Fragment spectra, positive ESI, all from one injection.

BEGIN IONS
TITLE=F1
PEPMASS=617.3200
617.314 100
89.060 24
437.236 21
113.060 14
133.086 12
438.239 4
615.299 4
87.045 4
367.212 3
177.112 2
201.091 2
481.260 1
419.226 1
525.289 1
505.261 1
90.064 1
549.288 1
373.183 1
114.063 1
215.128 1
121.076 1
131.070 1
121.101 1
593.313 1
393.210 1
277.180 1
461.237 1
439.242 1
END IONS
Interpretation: Small ions: 113.060 C6H9O2+, 89.060 C4H9O2+, 87.045 C4H7O2+. Commonly read as 89.060 (polyethylene glycol unit), though other structures fit. Tentative formulas, best first: C29H50N2O10P+, score 0.10. It comes off at 642 s.

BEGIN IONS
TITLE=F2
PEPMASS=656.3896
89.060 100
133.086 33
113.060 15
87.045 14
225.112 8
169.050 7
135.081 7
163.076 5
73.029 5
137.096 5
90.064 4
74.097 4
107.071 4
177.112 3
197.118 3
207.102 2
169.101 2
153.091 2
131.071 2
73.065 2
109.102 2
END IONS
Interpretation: Small ions: 113.060 C6H9O2+, 89.060 C4H9O2+, 87.045 C4H7O2+. Commonly read as 89.060 (polyethylene glycol unit), though other structures fit. Tentative formulas, best first: C30H58NO14+, score 0.12. It comes off at 642 s.

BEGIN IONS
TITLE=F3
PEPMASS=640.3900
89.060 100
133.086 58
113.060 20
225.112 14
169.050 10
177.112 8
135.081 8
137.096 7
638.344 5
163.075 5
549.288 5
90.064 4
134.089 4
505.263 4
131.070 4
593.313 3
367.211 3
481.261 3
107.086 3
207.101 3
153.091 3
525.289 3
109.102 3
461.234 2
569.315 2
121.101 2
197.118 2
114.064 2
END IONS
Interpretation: Tentative formulas, best first: C30H58NO13+, score 0.54. The first would be C30H54O13 as [M+NH4]+. If C30H58NO13+: fragments: 225.112 C12H17O4+, 177.112 C8H17O4+, 169.050 C8H9O4+, 163.075 C10H11O2+, 137.096 C9H13O+, 135.081 C9H11O+, 113.060 C6H9O2+, 89.060 C4H9O2+. It comes off at 642 s.

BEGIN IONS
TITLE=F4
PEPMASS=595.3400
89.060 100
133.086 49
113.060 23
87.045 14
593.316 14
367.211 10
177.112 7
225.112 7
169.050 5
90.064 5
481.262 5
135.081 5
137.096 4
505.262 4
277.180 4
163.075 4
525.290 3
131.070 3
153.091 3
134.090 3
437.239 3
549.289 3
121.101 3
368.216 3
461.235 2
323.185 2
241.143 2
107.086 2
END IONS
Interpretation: Small ions: 113.060 C6H9O2+, 89.060 C4H9O2+, 87.045 C4H7O2+. Commonly read as 89.060 (polyethylene glycol unit), though other structures fit. It comes off at 642 s.

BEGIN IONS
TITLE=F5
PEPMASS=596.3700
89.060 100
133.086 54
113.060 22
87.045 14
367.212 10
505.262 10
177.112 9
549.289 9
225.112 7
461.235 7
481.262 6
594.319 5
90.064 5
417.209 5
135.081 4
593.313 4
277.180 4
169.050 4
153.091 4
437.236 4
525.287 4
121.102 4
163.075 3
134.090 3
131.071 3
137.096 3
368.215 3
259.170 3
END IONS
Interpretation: Small ions: 113.060 C6H9O2+, 89.060 C4H9O2+, 87.045 C4H7O2+. Commonly read as 89.060 (polyethylene glycol unit), though other structures fit. It comes off at 643 s.

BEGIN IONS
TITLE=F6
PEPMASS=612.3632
89.060 100 C4H9O2+
133.086 32
113.060 29 C6H9O2+
87.045 14 C4H7O2+
201.091 9 C13H13O2+
73.029 8 C3H5O2+
367.211 8
277.180 4 C17H25O3+
225.112 4 C12H17O4+
153.091 4 C9H13O2+
491.247 4
90.064 4
177.113 4
107.071 4
135.081 4
74.097 3
121.102 3
137.096 3
169.101 3
73.066 3
169.050 3
129.070 3
131.071 3
259.169 3
163.075 2
END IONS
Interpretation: Likely formula C28H50O13 ([M+NH4]+, ion C28H54NO13+). Estimated probability 0.90. It comes off at 643 s.

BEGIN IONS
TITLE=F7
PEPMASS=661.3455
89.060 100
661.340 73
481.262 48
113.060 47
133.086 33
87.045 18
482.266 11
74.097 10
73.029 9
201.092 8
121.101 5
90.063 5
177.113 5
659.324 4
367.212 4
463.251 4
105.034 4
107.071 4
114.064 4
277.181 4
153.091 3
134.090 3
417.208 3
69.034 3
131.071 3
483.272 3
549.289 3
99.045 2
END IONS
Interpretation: Small ions: 121.101 C9H13+, 113.060 C6H9O2+, 89.060 C4H9O2+, 87.045 C4H7O2+, 74.097 C4H12N+, 73.029 C3H5O2+. Commonly read as 89.060 (polyethylene glycol unit), though other structures fit. It comes off at 643 s.

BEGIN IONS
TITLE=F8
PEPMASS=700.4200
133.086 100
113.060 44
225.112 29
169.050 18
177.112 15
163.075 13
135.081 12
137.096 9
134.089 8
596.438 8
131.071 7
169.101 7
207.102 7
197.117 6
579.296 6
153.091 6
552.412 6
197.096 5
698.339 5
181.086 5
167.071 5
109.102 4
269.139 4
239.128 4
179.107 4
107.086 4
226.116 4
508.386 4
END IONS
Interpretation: Small ions: 169.101 C13H13+, 113.060 C6H9O2+. Tentative formulas, best first: C36H63NO10P+, score 0.22. It comes off at 644 s.

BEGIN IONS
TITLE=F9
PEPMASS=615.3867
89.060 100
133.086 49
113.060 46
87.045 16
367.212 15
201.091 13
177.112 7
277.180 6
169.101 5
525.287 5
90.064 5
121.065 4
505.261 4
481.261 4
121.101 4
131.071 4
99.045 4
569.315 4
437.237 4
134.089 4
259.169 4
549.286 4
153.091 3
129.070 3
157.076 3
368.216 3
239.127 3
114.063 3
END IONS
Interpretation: Small ions: 113.060 C6H9O2+, 89.060 C4H9O2+, 87.045 C4H7O2+. Commonly read as 89.060 (polyethylene glycol unit), though other structures fit. Tentative formulas, best first: C31H55N2O10+, score 0.34. It comes off at 647 s.

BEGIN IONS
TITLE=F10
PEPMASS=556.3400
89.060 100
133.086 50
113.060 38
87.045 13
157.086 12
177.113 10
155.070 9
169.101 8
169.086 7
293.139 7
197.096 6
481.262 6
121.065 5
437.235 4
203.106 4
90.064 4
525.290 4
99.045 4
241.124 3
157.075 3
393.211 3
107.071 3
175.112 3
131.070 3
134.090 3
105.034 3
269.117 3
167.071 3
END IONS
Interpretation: Tentative formulas, best first: C29H51NO7P+, score 0.53. The first would be C29H50NO7P as [M+H]+. If C29H51NO7P+: assigned ions: 203.106 C13H15O2+, 197.096 C14H13O+, 169.101 C13H13+, 169.086 C9H13O3+, 157.086 C8H13O3+, 155.070 C8H11O3+, 121.065 C8H9O+, 113.060 C6H9O2+, 87.045 C4H7O2+. It comes off at 649 s.

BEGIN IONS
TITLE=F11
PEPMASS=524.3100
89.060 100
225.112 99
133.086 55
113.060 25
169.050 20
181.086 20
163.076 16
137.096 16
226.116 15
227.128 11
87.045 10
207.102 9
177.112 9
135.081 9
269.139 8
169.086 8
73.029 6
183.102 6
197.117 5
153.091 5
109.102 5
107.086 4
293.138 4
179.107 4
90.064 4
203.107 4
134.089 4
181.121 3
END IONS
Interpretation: Small ions: 113.060 C6H9O2+, 89.060 C4H9O2+, 87.045 C4H7O2+, 73.029 C3H5O2+. Commonly read as 89.060 (polyethylene glycol unit), though other structures fit. Tentative formulas, best first: C24H46NO11+, score 0.11. It comes off at 650 s.

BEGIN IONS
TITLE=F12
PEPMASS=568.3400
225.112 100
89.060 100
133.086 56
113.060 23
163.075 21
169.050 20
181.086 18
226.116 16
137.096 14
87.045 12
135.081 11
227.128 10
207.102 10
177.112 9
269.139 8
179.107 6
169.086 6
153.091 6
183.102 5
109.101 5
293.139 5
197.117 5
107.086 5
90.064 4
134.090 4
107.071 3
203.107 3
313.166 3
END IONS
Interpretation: Tentative formulas, best first: C30H51NO7P+, score 0.56. The first would be C30H50NO7P as [M+H]+. If C30H51NO7P+: fragment formulas: 227.128 C12H19O4+, 225.112 C12H17O4+, 207.102 C12H15O3+, 197.117 C11H17O3+, 183.102 C10H15O3+, 181.086 C10H13O3+, 179.107 C11H15O2+, 169.086 C9H13O3+, 169.050 C8H9O4+, 163.075 C10H11O2+, 153.091 C9H13O2+, 137.096 C9H13O+, 135.081 C9H11O+, 113.060 C6H9O2+, 109.101 C8H13+, 107.086 C8H11+, 87.045 C4H7O2+. It comes off at 651 s.

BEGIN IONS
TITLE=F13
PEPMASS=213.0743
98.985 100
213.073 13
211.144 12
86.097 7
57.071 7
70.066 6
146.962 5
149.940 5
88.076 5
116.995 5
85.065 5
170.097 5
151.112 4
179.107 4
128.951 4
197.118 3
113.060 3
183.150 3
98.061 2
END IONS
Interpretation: Small ions: 70.066 C4H8N+, 57.071 C4H9+. It comes off at 652 s.

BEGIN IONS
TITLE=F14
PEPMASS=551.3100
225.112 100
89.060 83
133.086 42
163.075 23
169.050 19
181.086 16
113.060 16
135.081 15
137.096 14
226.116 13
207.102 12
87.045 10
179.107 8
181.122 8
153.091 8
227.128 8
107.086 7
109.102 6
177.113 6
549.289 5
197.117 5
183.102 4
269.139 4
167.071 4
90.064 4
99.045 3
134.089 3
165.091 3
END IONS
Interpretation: Small ions: 113.060 C6H9O2+, 109.102 C8H13+, 107.086 C8H11+, 89.060 C4H9O2+, 87.045 C4H7O2+. Commonly read as 89.060 (polyethylene glycol unit), though other structures fit. It comes off at 653 s.

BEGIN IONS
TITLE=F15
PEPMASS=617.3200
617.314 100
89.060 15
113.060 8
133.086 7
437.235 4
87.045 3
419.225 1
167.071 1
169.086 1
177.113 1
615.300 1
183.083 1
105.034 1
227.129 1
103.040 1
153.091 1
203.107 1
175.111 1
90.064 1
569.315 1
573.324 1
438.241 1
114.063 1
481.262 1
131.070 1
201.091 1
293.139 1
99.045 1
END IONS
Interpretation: Small ions: 113.060 C6H9O2+, 103.040 C4H7O3+, 89.060 C4H9O2+, 87.045 C4H7O2+. Commonly read as 89.060 (polyethylene glycol unit), though other structures fit. It comes off at 653 s.

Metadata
Sample origin: Theonella swinhoei
MS platform: Q Exactive
Study design: Extracts of whole Theonella swinhoei (yellow chemotype) sponge were compared with two Entotheonella-enriched cell fractions obtained by differential centrifugation. The aim is to link the sponge's polyketides and modified peptides to the Entotheonella symbiont.
Sample metadata: strain: yellow chemotype
Data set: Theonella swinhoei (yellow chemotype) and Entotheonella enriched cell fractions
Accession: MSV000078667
